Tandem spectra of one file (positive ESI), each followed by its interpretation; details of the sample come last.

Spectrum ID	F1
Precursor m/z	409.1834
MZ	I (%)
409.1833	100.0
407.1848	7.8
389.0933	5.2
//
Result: The ion is C16H34KO9+. Another ion of the same compound would help confirm this. Retention 2.6 min.

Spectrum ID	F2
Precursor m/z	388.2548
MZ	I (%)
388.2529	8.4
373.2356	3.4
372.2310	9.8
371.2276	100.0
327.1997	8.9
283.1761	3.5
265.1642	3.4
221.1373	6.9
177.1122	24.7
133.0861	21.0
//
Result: Likely Octaethylene glycol, OCCOCCOCCOCCOCCOCCOCCOCCO (C16H34O9, [M+NH4]+). Class: Organooxygen compounds. Retention 2.6 min.
Peak assignments: 388.2529 C16H38NO9+ precursor | 371.2276 C16H35O9+ loss of NH3 | 327.1997 C14H31O8+ (piece *OCCOCCOCCOCCOCCOCCOCCO) | 177.1122 C8H17O4+ (piece *CCOCCOCCOCCO) | 133.0861 C6H13O3+ (piece *CCOCCOCCO)
Structure candidates for C16H34O9 [M+NH4]+, most likely first: Octaethylene glycol, OCCOCCOCCOCCOCCOCCOCCOCCO: 89% | none of these: 11%

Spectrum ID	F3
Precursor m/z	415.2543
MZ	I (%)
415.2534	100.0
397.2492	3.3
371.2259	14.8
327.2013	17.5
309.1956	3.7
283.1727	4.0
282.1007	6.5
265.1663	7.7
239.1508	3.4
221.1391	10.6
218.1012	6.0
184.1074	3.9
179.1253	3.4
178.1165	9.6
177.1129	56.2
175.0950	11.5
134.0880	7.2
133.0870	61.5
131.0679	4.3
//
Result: The ion is C18H39O10+. This scan alone may not settle the call. Retention 2.6 min.

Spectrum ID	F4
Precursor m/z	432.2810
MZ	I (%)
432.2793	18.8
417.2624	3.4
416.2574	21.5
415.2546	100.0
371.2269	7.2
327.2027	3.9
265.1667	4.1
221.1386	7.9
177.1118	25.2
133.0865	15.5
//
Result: Likely Nonaethylene glycol, OCCOCCOCCOCCOCCOCCOCCOCCOCCO (C18H38O10, [M+NH4]+). Class: Organooxygen compounds. Retention 2.6 min.
Peak assignments: 432.2793 C18H42NO10+ precursor | 415.2546 C18H39O10+ loss of NH3 | 371.2269 C16H35O9+ (piece *OCCOCCOCCOCCOCCOCCOCCOCCO) | 221.1386 C10H21O5+ (piece *CCOCCOCCOCCOCCO) | 177.1118 C8H17O4+ (piece *CCOCCOCCOCCO) | 133.0865 C6H13O3+ (piece *CCOCCOCCO)
Structure candidates for C18H38O10 [M+NH4]+, most likely first: Nonaethylene glycol, OCCOCCOCCOCCOCCOCCOCCOCCOCCO: 85% | none of these: 15%

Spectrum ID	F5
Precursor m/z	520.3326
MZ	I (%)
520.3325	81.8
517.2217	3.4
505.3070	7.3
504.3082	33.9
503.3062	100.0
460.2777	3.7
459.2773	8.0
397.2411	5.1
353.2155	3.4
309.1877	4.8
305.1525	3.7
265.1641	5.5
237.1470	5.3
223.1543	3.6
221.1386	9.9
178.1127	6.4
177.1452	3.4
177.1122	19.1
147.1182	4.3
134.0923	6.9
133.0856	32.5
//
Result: Likely undecaethylene glycol, OCCOCCOCCOCCOCCOCCOCCOCCOCCOCCOCCO (C22H46O12, [M+NH4]+). Class: Organooxygen compounds. Retention 2.7 min.
Peak assignments: 520.3325 C22H50NO12+ precursor | 503.3062 C22H47O12+ loss of NH3 | 459.2773 C20H43O11+ (piece *OCCOCCOCCOCCOCCOCCOCCOCCOCCOCCO) | 265.1641 C12H25O6+ (piece *CCOCCOCCOCCOCCOCCO) | 237.1470 C14H21O3+ | 221.1386 C10H21O5+ (piece *CCOCCOCCOCCOCCO) | 177.1122 C8H17O4+ (piece *CCOCCOCCOCCO) | 133.0856 C6H13O3+ (piece *CCOCCOCCO)
Structure candidates for C22H46O12 [M+NH4]+, most likely first: undecaethylene glycol, OCCOCCOCCOCCOCCOCCOCCOCCOCCOCCOCCO: 83% | none of these: 17%

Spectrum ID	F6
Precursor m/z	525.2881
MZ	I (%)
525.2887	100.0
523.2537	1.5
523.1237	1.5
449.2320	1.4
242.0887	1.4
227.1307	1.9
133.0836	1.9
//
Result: The ion is C22H46NaO12+. Another ion of the same compound would help confirm this. Retention 2.7 min.

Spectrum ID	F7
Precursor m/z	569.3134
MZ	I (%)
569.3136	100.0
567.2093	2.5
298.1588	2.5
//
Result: Tentative composition C24H50NaO13+. Another ion of the same compound would help confirm this. Retention 2.7 min.

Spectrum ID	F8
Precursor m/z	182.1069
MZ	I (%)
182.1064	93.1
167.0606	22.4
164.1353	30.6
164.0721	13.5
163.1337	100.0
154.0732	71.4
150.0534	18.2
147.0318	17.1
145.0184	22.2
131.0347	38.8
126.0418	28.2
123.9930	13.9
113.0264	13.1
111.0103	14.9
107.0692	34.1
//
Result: Not annotated. Retention 2.8 min.

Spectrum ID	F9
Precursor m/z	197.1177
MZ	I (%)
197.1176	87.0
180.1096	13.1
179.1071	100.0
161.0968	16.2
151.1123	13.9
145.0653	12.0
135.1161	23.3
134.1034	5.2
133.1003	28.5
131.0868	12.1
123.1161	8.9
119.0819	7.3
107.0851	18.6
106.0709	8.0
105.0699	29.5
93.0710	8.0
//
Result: Likely Loliolide, CC1(C)CC(O)CC2(C)OC(=O)C=C12 (C11H16O3, [M+H]+). Class: Benzofurans. Retention 2.8 min.
Peak assignments: 197.1176 C11H17O3+ precursor | 179.1071 C11H15O2+ loss of H2O | 161.0968 C11H13O+ loss of 2 H2O | 151.1123 C10H15O+ loss of CH2O2 | 145.0653 C10H9O+ loss of CH8O2 | 135.1161 C10H15+ loss of CH2O3 | 133.1003 C10H13+ loss of CH2O2 + H2O | 123.1161 C9H15+ loss of C2H2O3 | 107.0851 C8H11+ loss of C3H6O3 | 105.0699 C8H9+ loss of C3H8O3
Structure candidates for C11H16O3 [M+H]+, most likely first: Loliolide, CC1(C)CC(O)CC2(C)OC(=O)C=C12: 82% | none of these: 18%

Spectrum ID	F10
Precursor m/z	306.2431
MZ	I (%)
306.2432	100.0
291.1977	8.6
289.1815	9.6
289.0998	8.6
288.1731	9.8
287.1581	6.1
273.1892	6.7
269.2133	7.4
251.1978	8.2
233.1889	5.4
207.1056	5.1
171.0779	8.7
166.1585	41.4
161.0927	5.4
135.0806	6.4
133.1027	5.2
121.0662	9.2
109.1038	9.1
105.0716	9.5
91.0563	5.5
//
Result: The ion is C19H32NO2+. Retention 2.8 min.

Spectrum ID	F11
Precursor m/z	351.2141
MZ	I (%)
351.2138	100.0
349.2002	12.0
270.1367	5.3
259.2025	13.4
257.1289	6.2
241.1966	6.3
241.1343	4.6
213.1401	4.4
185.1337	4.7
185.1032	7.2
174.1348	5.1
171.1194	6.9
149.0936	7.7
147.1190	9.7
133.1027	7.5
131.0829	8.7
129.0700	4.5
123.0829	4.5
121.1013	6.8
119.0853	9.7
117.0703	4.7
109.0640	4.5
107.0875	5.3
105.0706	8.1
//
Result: Tentative composition C20H31O5+. This scan alone may not settle the call. Retention 3.0 min.

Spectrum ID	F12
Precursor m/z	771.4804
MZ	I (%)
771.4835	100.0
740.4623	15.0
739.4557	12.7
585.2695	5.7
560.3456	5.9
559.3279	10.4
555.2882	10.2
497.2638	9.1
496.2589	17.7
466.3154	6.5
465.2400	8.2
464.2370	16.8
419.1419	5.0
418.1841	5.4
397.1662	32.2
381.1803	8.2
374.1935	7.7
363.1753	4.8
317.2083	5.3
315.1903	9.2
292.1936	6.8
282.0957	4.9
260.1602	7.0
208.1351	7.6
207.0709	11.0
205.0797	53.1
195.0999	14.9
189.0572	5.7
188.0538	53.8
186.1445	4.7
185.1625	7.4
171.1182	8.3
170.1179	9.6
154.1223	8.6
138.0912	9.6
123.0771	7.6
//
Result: C41H67N6O6S+; most likely C41H66N6O6S as [M+H]+. No structure assigned. Class: Peptidomimetics. Retention 3.0 min.
Peak assignments: 771.4835 C41H67N6O6S+ precursor | 740.4623 C40H64N6O5S+• | 739.4557 C40H63N6O5S+ loss of CH4O | 555.2882 C31H43N2O5S+ | 497.2638 C28H37N2O6+ | 496.2589 C23H38N5O5S+ | 464.2370 C27H34N3O2S+ | 418.1841 C26H28NO2S+ | 292.1936 C14H30NO3S+ | 260.1602 C11H22N3O4+ | 205.0797 C11H13N2S+ | 170.1179 C9H16NO2+ | 154.1223 C9H16NO+ | 138.0912 C8H12NO+ | 123.0771 C3H11N2O3+
Structure candidates for C41H66N6O6S [M+H]+, most likely first: CCC(C)C(C(CC(=O)N1CCCC1C(OC)C(C)C(=O)NC(Cc1ccccc1)c1nccs1)OC)N(C)C(=O)C(NC(=O)C(NC)C(C)C)C(C)C: 30% | CCC(C)C(C(CC(=O)N1CCCC1C(OC)C(C)C(=O)NC(Cc1ccccc1)c1nccs1)OC)N(C)C(=O)C(NC(=O)C(C)(C)CNC)C(C)C: 4% | none of these: 66%

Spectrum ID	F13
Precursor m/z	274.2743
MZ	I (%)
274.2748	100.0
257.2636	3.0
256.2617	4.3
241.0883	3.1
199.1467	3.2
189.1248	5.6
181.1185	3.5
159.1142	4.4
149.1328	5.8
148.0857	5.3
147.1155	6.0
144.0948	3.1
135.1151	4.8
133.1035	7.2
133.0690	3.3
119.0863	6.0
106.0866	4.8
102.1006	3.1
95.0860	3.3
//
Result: Tentative composition C16H36NO2+. Retention 3.3 min.

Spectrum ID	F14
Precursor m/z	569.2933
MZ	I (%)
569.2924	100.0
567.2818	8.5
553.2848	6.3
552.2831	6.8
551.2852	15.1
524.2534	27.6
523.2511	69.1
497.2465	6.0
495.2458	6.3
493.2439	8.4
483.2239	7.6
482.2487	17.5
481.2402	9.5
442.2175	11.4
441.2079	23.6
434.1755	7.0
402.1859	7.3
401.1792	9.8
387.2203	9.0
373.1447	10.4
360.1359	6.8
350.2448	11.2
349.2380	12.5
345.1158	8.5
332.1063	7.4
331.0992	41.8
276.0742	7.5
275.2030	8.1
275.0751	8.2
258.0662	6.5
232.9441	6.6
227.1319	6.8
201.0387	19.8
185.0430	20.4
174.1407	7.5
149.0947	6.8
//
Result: C27H46NaO11+; most likely C27H46O11 as [M+Na]+. No structure assigned. Another ion of the same compound would help confirm this. Retention 3.3 min.
Peak assignments: 569.2924 C27H46NaO11+ precursor | 551.2852 C27H44NaO10+ loss of H2O | 523.2511 C25H40NaO10+ loss of C2H6O | 441.2079 C20H34NaO9+ | 387.2203 C16H35O10+ | 373.1447 C15H26NaO9+ | 349.2380 C21H33O4+ | 331.0992 C12H20NaO9+ | 201.0387 C8H9O6+ | 185.0430 C6H10NaO5+ | 174.1407 C13H18+•

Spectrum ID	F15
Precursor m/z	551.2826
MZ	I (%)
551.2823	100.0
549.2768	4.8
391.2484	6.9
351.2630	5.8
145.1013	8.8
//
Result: C27H44NaO10+; most likely C27H44O10 as [M+Na]+. No structure assigned. Another ion of the same compound would help confirm this. Retention 3.3 min.
Peak assignments: 391.2484 C23H35O5+ | 145.1013 C11H13+

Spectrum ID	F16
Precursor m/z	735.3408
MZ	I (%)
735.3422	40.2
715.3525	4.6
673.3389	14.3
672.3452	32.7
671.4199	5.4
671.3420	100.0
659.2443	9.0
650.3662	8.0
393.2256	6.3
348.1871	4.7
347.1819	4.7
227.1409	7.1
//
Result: C37H52N4NaO8S+; most likely C37H52N4O8S as [M+Na]+. No structure assigned. Another ion of the same compound would help confirm this. Retention 3.3 min.
Peak assignments: 735.3422 C37H52N4NaO8S+ precursor | 673.3389 C36H50N4NaO5S+ loss of CH2O3 | 227.1409 C14H20NaO+

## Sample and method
Source: Cyanobacteria
Instrument: maXis
Dataset: Cyanobacteria Plate 32 33 34
